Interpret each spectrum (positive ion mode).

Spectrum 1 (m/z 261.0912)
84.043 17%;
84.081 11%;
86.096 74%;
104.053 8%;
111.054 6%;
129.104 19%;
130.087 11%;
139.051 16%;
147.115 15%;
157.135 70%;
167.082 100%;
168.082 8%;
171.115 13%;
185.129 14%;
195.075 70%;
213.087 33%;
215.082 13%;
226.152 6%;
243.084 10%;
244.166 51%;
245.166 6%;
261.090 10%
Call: Tentative composition C10H17N2O4S+. The call may need more than this one scan. tR 54 s.

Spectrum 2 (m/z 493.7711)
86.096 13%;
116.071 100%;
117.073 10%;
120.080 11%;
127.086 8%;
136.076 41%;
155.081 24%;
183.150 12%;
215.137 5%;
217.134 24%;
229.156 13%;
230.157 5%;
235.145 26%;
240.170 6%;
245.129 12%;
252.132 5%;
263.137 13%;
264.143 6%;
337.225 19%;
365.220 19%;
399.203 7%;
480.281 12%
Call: By mass alone: 116.071 C5H10NO2+, 86.096 C5H12N+. No confident formula. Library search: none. tR 170 s.

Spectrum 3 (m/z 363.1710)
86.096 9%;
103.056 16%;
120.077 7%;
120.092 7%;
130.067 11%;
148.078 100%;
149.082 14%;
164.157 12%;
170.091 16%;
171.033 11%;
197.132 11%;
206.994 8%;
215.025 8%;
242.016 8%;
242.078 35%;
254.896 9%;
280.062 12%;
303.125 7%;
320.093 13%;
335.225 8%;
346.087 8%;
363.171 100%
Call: By mass alone: 86.096 C5H12N+. No confident formula. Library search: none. tR 212 s.

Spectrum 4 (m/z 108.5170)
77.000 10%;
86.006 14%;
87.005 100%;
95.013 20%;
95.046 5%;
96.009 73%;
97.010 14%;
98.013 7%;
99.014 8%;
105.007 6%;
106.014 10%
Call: No confident formula. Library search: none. tR 395 s.

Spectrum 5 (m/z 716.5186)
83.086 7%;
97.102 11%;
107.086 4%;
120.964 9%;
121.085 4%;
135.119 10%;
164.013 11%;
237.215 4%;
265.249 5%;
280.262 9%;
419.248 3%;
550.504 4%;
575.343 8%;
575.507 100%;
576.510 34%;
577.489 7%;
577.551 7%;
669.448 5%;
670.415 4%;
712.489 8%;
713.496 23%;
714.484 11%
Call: By mass alone: 97.102 C7H13+, 83.086 C6H11+. No confident formula. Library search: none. tR 720 s.

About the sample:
Organism or sample type: Escherichia coli
Instrument: maXis 4G
Preparation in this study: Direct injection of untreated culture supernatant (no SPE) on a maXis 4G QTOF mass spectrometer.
Material: culture supernatant
Setting: American Gut bloom isolates
Extract: untreated, no SPE
Method: direct injection, maXis 4G
Project: AMG Bloom Attack untreated supernatant
